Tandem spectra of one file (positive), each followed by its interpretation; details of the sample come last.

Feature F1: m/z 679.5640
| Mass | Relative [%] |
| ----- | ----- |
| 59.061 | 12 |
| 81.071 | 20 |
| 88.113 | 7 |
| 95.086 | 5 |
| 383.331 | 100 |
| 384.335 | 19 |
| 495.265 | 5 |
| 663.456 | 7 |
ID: Fragments with one fitting formula: 88.113 C5H14N+, 81.071 C6H9+, 59.061 C2H7N2+. Observed at 13.7 min.

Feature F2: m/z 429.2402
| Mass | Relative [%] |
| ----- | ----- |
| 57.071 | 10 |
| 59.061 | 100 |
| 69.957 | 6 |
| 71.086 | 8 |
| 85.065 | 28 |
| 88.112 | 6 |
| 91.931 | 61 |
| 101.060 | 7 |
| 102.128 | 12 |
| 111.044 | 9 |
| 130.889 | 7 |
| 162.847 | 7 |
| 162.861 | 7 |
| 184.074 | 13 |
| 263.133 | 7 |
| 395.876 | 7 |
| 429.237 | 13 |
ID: Best ion formula, uncertain: C24H38KO4+. A better scan would help confirm this. Much of the strong signal is not assigned to this ion. Observed at 9.6 min.

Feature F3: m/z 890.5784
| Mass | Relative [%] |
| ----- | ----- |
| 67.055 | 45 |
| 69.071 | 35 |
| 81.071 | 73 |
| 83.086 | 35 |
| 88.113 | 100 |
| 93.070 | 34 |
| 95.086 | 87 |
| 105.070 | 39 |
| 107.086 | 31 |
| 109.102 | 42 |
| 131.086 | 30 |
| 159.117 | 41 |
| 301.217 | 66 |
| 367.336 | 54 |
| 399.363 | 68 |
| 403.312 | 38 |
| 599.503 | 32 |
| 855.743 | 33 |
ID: Best ion formula, uncertain: C46H85NO13P+. The call may need more than this one scan. Observed at 14.9 min.

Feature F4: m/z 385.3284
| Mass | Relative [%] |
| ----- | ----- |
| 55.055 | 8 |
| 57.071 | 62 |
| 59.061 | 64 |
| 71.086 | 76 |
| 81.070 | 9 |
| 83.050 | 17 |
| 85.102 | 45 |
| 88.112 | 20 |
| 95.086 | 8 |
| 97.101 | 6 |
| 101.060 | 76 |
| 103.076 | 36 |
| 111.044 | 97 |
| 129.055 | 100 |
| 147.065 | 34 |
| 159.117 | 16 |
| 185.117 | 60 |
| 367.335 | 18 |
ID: Fragment formulas: 129.055 C6H9O3+, 111.044 C6H7O2+, 71.086 C5H11+. Likely formula C23H44O4 ([M+H]+, ion C23H45O4+). Class: Fatty Acyls. Observed at 9.7 min.
Chance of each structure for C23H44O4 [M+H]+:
- CCCCCCCCCCCCCOC(=O)CCCCC(=O)OCC(C)C (in silico) (0.08)
- CCCCCCCCCCCCCOC(=O)CCCCC(=O)OCCCC (in silico) (0.03)
- not listed (0.89)

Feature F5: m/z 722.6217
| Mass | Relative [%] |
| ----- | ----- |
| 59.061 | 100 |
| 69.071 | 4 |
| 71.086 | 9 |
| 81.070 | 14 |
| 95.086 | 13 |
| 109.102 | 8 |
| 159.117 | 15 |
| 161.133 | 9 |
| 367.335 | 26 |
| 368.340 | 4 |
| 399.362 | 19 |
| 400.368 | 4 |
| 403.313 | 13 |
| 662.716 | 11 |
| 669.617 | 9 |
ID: Fragments with one fitting formula: 159.117 C12H15+, 81.070 C6H9+, 59.061 C2H7N2+. Observed at 17.3 min.

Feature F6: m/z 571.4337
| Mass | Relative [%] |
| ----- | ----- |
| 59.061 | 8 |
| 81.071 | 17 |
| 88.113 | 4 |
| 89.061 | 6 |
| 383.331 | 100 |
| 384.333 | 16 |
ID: Best ion formula, uncertain: C36H59O5+. Observed at 9.1 min.
Chance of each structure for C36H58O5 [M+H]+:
- CC(C)CCCC(C)C1CCC2C3C(=O)C=C4CC(OC(=O)CCCCCCCC(=O)O)CCC4(C)C3CCC12C (0.46)
- not listed (0.54)

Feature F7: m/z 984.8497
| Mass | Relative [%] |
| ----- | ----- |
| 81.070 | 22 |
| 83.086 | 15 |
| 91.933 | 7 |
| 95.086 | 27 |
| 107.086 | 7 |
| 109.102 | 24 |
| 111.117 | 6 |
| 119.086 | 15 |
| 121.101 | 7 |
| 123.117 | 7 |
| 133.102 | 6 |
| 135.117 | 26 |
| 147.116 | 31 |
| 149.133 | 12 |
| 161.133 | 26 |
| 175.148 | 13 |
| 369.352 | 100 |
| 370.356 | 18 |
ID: Fragments with one fitting formula: 161.133 C12H17+, 135.117 C10H15+, 95.086 C7H11+. Observed at 18.2 min.

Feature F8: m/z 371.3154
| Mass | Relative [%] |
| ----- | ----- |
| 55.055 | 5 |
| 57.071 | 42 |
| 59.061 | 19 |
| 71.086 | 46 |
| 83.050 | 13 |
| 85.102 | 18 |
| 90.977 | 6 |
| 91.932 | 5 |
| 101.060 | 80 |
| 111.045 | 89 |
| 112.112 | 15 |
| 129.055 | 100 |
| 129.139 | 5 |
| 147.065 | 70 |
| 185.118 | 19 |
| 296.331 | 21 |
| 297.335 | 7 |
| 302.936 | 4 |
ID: Assigned ions: 147.065 C6H11O4+, 129.055 C6H9O3+, 111.045 C6H7O2+, 101.060 C5H9O2+, 71.086 C5H11+, 57.071 C4H9+. [M+H]+ of C22H42O4; probably Di(2-ethylhexyl) adipate, CCCCC(CC)COC(=O)CCCCC(=O)OCC(CC)CCCC or a near isomer. Observed at 9.8 min.
Chance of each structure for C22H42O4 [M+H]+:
- Di(2-ethylhexyl) adipate, CCCCC(CC)COC(=O)CCCCC(=O)OCC(CC)CCCC (0.43)
- not listed (0.57)

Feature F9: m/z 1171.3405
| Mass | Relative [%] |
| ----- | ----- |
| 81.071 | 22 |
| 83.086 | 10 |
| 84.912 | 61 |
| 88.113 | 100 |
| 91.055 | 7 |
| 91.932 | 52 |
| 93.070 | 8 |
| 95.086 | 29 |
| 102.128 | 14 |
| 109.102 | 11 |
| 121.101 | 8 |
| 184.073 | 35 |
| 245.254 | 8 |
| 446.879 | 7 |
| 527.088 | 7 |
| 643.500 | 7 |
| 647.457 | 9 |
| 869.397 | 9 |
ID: Fragments with one fitting formula: 95.086 C7H11+, 88.113 C5H14N+, 81.071 C6H9+. Observed at 15.2 min.

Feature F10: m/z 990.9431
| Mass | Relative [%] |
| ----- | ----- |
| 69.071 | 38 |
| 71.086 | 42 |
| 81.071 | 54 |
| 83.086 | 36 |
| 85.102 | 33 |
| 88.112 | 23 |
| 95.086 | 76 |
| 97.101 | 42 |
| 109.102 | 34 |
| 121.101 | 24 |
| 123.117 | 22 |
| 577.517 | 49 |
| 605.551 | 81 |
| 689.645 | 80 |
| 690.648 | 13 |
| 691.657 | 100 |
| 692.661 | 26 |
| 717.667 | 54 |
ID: Composition C63H124NO6+; not identified further. Observed at 18.1 min.

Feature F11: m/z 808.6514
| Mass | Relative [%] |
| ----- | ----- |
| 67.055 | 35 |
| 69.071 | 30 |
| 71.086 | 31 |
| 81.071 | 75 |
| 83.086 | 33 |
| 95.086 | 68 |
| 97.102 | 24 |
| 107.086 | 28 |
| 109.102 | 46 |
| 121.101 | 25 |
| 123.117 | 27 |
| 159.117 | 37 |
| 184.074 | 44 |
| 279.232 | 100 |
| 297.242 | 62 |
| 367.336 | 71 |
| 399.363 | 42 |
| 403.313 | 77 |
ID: Fragments with one fitting formula: 109.102 C8H13+, 95.086 C7H11+, 81.071 C6H9+. Observed at 14.9 min.

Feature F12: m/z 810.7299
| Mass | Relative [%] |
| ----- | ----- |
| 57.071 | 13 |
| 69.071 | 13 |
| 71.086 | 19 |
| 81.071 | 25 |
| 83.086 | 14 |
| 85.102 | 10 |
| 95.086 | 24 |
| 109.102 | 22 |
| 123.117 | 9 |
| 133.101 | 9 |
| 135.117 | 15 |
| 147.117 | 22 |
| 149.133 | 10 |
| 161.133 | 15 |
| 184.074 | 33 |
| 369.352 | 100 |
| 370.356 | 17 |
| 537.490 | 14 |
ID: Fragments with one fitting formula: 147.117 C11H15+, 95.086 C7H11+, 81.071 C6H9+. Observed at 17.0 min.

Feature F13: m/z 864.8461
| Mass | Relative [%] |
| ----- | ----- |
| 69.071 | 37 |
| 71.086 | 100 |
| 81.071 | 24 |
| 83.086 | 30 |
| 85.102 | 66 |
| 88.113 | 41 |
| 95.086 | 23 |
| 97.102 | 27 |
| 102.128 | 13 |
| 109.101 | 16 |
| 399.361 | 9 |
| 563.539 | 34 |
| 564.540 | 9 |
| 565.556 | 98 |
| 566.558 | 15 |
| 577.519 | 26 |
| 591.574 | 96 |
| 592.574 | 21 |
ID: Fragments with one fitting formula: 88.113 C5H14N+, 85.102 C6H13+, 71.086 C5H11+. Observed at 17.5 min.

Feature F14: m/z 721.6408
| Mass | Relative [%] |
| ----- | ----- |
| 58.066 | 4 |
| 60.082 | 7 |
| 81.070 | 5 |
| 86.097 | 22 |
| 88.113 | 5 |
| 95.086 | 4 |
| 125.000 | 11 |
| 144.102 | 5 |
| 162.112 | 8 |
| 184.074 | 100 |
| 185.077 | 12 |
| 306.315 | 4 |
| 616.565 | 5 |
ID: Fragments with one fitting formula: 86.097 C5H12N+, 60.082 C3H10N+. Observed at 12.2 min.

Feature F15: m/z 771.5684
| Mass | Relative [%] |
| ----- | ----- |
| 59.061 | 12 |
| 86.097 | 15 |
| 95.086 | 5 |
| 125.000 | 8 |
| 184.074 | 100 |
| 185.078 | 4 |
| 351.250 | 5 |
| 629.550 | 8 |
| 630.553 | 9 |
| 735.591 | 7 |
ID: Main product ions: 125.000 C2H6O4P+, 86.097 C5H12N+, 59.061 C2H7N2+. Best ion formula, uncertain: C42H80N2O8P+. Observed at 13.3 min.

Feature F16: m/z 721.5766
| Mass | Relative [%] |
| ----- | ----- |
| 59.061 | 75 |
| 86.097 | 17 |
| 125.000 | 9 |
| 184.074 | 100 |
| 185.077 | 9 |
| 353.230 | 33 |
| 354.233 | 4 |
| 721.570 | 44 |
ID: Fragments with one fitting formula: 86.097 C5H12N+, 59.061 C2H7N2+. Observed at 13.6 min.

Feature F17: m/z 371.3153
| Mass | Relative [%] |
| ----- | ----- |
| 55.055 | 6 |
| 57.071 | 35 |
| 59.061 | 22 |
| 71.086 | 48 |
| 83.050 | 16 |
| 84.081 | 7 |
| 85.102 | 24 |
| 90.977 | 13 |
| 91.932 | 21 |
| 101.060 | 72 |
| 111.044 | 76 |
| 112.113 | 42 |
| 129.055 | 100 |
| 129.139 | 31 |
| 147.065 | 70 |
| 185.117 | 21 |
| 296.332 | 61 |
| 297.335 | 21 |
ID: [M+H]+ of C22H42O4; probably Di(2-ethylhexyl) adipate, CCCCC(CC)COC(=O)CCCCC(=O)OCC(CC)CCCC or a near isomer. Observed at 11.0 min.
Chance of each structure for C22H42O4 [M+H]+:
- Di(2-ethylhexyl) adipate, CCCCC(CC)COC(=O)CCCCC(=O)OCC(CC)CCCC (0.41)
- not listed (0.59)

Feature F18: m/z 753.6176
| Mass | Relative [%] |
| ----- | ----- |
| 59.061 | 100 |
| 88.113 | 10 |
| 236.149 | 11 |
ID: Fragments with one fitting formula: 88.113 C5H14N+, 59.061 C2H7N2+. Observed at 13.8 min.

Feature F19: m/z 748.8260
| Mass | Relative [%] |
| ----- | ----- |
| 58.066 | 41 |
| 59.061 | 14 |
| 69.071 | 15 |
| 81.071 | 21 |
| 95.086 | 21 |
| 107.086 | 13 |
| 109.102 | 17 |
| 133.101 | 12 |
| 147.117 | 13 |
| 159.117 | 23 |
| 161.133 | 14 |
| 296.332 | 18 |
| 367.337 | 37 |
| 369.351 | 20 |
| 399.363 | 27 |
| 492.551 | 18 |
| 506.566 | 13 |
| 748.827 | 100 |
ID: Fragments with one fitting formula: 95.086 C7H11+, 81.071 C6H9+, 58.066 C3H8N+. Ranked ion formulas (unconfirmed): C51H106NO+ (score 0.87, explains 96%). Observed at 16.4 min.

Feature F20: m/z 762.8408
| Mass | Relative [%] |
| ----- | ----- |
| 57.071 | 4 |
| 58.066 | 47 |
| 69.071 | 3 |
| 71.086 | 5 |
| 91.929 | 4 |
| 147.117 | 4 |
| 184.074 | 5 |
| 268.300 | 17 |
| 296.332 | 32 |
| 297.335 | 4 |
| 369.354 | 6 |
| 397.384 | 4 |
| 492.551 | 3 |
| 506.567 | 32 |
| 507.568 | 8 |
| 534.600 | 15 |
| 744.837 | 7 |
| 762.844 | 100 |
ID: Fragments with one fitting formula: 71.086 C5H11+, 58.066 C3H8N+, 57.071 C4H9+. Observed at 16.5 min.

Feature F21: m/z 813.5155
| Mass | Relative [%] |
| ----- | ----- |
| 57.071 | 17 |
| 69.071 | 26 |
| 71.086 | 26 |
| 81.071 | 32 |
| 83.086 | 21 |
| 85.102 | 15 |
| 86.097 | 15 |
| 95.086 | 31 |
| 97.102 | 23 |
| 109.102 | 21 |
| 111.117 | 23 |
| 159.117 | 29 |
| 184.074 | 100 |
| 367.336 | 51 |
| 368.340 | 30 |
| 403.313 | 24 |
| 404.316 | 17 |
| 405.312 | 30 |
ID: Fragments with one fitting formula: 159.117 C12H15+, 95.086 C7H11+, 81.071 C6H9+. Observed at 16.8 min.

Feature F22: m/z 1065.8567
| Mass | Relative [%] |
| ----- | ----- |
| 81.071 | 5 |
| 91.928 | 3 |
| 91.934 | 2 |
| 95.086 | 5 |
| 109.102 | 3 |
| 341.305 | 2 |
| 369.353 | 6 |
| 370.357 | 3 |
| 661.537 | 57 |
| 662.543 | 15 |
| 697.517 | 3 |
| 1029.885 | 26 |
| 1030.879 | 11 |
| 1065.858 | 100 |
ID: Neutral losses: HCl to 1029.885. Fragments with one fitting formula: 109.102 C8H13+, 95.086 C7H11+, 81.071 C6H9+. Observed at 17.5 min.

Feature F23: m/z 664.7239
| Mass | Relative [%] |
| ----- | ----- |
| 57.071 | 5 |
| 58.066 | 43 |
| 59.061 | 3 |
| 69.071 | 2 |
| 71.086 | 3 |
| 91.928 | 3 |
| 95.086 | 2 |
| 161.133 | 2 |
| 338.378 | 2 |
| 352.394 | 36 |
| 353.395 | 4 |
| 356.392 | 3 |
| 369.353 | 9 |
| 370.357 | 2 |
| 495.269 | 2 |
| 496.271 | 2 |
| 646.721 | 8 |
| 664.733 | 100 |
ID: Fragments with one fitting formula: 59.061 C2H7N2+, 58.066 C3H8N+, 57.071 C4H9+. Observed at 16.9 min.

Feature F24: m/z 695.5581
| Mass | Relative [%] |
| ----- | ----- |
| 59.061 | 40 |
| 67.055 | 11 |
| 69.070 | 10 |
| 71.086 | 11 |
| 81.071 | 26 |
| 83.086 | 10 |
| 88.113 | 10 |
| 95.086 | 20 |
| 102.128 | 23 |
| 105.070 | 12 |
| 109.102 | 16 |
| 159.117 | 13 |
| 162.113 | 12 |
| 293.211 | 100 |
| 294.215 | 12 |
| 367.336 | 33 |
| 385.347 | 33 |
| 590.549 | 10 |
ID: Fragments with one fitting formula: 102.128 C6H16N+, 81.071 C6H9+, 59.061 C2H7N2+. Ranked ion formulas (unconfirmed): C40H75N2O7+ (score 0.15, explains 100%). Observed at 13.2 min.

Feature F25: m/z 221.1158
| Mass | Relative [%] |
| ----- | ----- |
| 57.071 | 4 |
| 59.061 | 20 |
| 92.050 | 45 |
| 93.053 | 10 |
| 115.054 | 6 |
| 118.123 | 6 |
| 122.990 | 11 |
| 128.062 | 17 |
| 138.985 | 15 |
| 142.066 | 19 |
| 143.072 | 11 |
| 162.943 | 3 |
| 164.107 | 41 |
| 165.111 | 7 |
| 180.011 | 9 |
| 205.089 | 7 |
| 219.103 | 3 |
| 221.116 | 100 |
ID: Fragments with one fitting formula: 118.123 C6H16NO+, 115.054 C9H7+, 59.061 C2H7N2+. Observed at 18.9 min.

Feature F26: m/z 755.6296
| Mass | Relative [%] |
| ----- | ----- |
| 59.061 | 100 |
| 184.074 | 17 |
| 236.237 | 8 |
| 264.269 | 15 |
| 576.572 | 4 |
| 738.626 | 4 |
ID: Fragments with one fitting formula: 59.061 C2H7N2+. Ranked ion formulas (unconfirmed): C47H83N2O5+ (score 0.08, explains 85%). Observed at 13.6 min.

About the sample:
Instrument: Q-Exactive
Preparation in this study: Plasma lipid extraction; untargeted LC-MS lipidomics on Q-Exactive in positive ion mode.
Sample: run type: pooled QC
Project: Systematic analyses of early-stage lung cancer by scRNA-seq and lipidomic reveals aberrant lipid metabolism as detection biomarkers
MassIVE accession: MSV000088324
